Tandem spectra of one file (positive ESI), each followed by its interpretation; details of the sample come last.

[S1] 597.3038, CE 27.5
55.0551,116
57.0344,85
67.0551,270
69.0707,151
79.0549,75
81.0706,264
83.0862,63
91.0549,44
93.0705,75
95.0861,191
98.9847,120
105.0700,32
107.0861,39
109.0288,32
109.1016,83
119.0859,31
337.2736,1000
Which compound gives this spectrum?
Tentatively the lipid LPI 18:2 (C27H49O12P, [M+H]+). (p = 0.59).
Peaks:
- 55.0551 C4H7+
- 57.0344 C3H5O+
- 67.0551 C5H7+
- 69.0707 C5H9+
- 79.0549 C6H7+
- 81.0706 C6H9+
- 83.0862 C6H11+
- 91.0549 C7H7+
- 93.0705 C7H9+
- 95.0861 C7H11+
- 98.9847 H4O4P+
- 109.1016 C8H13+
- 337.2736 C21H37O3+

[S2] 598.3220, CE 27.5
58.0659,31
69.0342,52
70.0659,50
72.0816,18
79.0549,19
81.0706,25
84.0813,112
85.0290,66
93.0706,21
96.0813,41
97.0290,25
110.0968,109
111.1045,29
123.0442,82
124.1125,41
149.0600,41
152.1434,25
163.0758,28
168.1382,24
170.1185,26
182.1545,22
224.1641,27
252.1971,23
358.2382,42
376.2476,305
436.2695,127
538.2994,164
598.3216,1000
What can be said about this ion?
Ion formula probably C30H48NO11+. (p = 0.59).
Peaks:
- 58.0659 C3H8N+
- 69.0342 C4H5O+
- 70.0659 C4H8N+
- 72.0816 C4H10N+
- 79.0549 C6H7+
- 81.0706 C6H9+
- 84.0813 C5H10N+
- 85.0290 C4H5O2+
- 93.0706 C7H9+
- 96.0813 C6H10N+
- 97.0290 C5H5O2+
- 110.0968 C7H12N+
- 123.0442 C7H7O2+
- 124.1125 C8H14N+
- 149.0600 C9H9O2+
- 152.1434 C10H18N+
- 163.0758 C10H11O2+
- 168.1382 C10H18NO+
- 170.1185 C9H16NO2+
- 182.1545 C11H20NO+
- 224.1641 C13H22NO2+
- 252.1971 C15H26NO2+
- 358.2382 C22H32NO3+
- 376.2476 C22H34NO4+
- 436.2695 C24H38NO6+
- 598.3216 C30H48NO11+ (precursor)

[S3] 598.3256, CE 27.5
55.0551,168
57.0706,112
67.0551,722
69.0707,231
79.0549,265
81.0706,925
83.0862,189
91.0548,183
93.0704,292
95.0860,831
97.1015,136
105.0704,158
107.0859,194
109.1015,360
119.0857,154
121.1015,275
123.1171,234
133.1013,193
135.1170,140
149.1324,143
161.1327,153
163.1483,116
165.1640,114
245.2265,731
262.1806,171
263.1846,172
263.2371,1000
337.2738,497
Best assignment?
Tentatively the lipid SQMG 18:2 (C27H48O11S, [M+NH4]+). (p = 0.57).
Peaks:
- 55.0551 C4H7+
- 57.0706 C4H9+
- 67.0551 C5H7+
- 69.0707 C5H9+
- 79.0549 C6H7+
- 81.0706 C6H9+
- 83.0862 C6H11+
- 91.0548 C7H7+
- 93.0704 C7H9+
- 95.0860 C7H11+
- 97.1015 C7H13+
- 105.0704 C8H9+
- 107.0859 C8H11+
- 109.1015 C8H13+
- 119.0857 C9H11+
- 121.1015 C9H13+
- 123.1171 C9H15+
- 133.1013 C10H13+
- 135.1170 C10H15+
- 149.1324 C11H17+
- 161.1327 C12H17+
- 163.1483 C12H19+
- 165.1640 C12H21+
- 245.2265 C18H29+
- 262.1806 C16H24NO2+
- 263.2371 C18H31O+
- 337.2738 C21H37O3+

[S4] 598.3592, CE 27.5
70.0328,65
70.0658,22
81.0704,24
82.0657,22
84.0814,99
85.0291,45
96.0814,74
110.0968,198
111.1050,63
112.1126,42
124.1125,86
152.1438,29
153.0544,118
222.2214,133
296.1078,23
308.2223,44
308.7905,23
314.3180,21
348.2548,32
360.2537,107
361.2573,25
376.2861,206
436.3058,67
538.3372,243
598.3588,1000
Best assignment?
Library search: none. Candidate ion formulas, none certain: C31H52NO10+ (score 0.68, explains 78%). Under C31H52NO10+: assigned ions: 538.3372 C29H48NO8+, 436.3058 C25H42NO5+, 376.2861 C23H38NO3+, 360.2537 C22H34NO3+, 348.2548 C21H34NO3+, 308.2223 C18H30NO3+, 296.1078 C21H14NO+, 222.2214 C15H28N+, 153.0544 C8H9O3+, 152.1438 C10H18N+, 85.0291 C4H5O2+, 81.0704 C6H9+. Losses from the precursor: C2H4O2 to 538.3372, C6H10O5 to 436.3058.

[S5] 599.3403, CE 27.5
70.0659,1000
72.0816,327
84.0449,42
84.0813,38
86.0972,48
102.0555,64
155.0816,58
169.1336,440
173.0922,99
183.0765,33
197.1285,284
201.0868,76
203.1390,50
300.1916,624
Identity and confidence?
Ion formula probably C27H47N6O9+. (p = 0.61).
Peaks:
- 70.0659 C4H8N+
- 72.0816 C4H10N+
- 84.0449 C4H6NO+
- 86.0972 C5H12N+
- 102.0555 C4H8NO2+
- 155.0816 C7H11N2O2+
- 169.1336 C9H17N2O+
- 173.0922 C7H13N2O3+
- 197.1285 C10H17N2O2+
- 201.0868 C8H13N2O4+
- 203.1390 C9H19N2O3+
- 300.1916 C14H26N3O4+

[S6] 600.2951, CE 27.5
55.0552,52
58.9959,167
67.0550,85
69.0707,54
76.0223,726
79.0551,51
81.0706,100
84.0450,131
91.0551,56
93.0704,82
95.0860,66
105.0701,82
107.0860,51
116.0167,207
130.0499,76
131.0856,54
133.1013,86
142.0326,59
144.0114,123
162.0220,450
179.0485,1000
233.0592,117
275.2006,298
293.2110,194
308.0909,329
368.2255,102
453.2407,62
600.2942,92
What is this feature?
Ion formula probably C28H46N3O9S+. Class: Carboxylic acids and derivatives. (p = 0.86).
Peaks:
- 55.0552 C4H7+
- 58.9959 C2H3S+
- 67.0550 C5H7+
- 69.0707 C5H9+
- 76.0223 C2H6NS+
- 79.0551 C6H7+
- 81.0706 C6H9+
- 84.0450 C4H6NO+
- 91.0551 C7H7+
- 93.0704 C7H9+
- 95.0860 C7H11+
- 105.0701 C8H9+
- 107.0860 C8H11+
- 116.0167 C4H6NOS+
- 130.0499 C5H8NO3+
- 131.0856 C10H11+
- 133.1013 C10H13+
- 142.0326 C6H8NOS+
- 144.0114 C5H6NO2S+
- 162.0220 C5H8NO3S+
- 275.2006 C18H27O2+
- 293.2110 C18H29O3+
- 308.0909 C10H18N3O6S+
- 368.2255 C20H34NO3S+
- 600.2942 C28H46N3O9S+ (precursor)

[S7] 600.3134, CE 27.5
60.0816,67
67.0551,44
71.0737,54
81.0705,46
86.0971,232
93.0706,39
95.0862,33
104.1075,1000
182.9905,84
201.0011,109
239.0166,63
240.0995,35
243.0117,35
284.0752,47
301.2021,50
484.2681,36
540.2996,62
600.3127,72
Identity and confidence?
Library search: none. Candidate ion formulas, none certain: C31H47NNaO9+ (score 0.09, explains 75%). By mass alone: 104.1075 C5H14NO+, 86.0971 C5H12N+. Commonly read as 104.1075 (choline), though other structures fit.

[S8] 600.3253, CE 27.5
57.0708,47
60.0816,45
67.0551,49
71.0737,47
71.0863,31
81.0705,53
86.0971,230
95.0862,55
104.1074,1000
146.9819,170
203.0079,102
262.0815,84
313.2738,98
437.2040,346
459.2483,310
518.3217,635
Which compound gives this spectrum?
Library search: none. No confident formula. By mass alone: 104.1074 C5H14NO+, 95.0862 C7H11+, 81.0705 C6H9+. Commonly read as 104.1074 (choline), though other structures fit.

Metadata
Organism listed for the study: Pinellia ternata
Mass spectrometer: Q Exactive
Study: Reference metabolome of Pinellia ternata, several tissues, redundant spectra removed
